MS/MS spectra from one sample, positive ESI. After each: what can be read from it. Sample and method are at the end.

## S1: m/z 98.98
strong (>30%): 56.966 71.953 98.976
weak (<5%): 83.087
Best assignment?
Likely inorganic or metal-containing ion. (p = 0.80). Retention time: 34.9 min.

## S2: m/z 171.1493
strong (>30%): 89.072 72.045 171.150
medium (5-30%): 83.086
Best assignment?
Low-mass fragments fit 89.072 C3H9N2O+, 83.086 C6H11+, 72.045 C3H6NO+. Retention time: 34.9 min.

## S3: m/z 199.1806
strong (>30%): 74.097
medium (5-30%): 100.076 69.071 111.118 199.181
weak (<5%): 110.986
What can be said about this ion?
Low-mass fragments fit 111.118 C8H15+, 74.097 C4H12N+, 69.071 C5H9+. Retention time: 35.0 min.

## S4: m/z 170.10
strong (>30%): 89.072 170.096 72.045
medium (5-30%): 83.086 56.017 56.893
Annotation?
Low-mass fragments fit 83.086 C6H11+. Retention time: 35.0 min.

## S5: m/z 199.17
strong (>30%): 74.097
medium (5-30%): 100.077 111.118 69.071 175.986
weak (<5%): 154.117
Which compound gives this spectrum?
Low-mass fragments fit 111.118 C8H15+, 69.071 C5H9+. Retention time: 35.0 min.

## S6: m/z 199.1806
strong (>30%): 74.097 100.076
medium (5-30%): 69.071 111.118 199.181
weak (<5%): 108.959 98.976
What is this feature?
Low-mass fragments fit 111.118 C8H15+, 74.097 C4H12N+, 69.071 C5H9+. Retention time: 35.2 min.

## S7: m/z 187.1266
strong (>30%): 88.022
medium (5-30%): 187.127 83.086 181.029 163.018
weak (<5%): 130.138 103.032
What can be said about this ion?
Low-mass fragments fit 83.086 C6H11+. Retention time: 35.2 min.

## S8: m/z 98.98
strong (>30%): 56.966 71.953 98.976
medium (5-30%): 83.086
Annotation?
Likely inorganic or metal-containing ion. (p = 0.80). Retention time: 35.3 min.

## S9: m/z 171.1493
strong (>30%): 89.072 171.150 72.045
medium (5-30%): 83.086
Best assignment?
Low-mass fragments fit 89.072 C3H9N2O+, 83.086 C6H11+, 72.045 C3H6NO+. Retention time: 35.3 min.

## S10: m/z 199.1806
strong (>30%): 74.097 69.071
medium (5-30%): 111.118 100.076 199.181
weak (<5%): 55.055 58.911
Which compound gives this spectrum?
Low-mass fragments fit 111.118 C8H15+, 74.097 C4H12N+, 69.071 C5H9+. Retention time: 35.3 min.

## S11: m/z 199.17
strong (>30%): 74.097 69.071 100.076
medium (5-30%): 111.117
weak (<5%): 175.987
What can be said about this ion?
Low-mass fragments fit 111.117 C8H15+, 69.071 C5H9+. Retention time: 35.4 min.

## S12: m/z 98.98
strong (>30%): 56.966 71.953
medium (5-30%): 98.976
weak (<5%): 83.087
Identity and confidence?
Likely inorganic or metal-containing ion. (p = 0.80). Retention time: 35.4 min.

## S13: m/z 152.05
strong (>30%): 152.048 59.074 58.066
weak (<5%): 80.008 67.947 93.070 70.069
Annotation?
Low-mass fragments fit 58.066 C3H8N+. Retention time: 35.5 min.

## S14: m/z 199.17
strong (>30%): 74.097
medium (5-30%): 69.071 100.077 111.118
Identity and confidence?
Low-mass fragments fit 111.118 C8H15+, 69.071 C5H9+. Retention time: 35.6 min.

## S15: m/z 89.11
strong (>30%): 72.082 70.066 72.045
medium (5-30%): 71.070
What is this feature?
Low-mass fragments fit 72.082 C4H10N+. Retention time: 35.6 min.

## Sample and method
Organism or sample type: Nocardioides_sp
MS platform: Q Exactive
Preparation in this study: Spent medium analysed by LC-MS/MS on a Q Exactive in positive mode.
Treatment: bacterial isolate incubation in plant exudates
Strain: URHA0020
Material: spent medium
Method: Q Exactive, positive mode, LC-MS/MS
Study: Avena isolates exudates uptake
Accession: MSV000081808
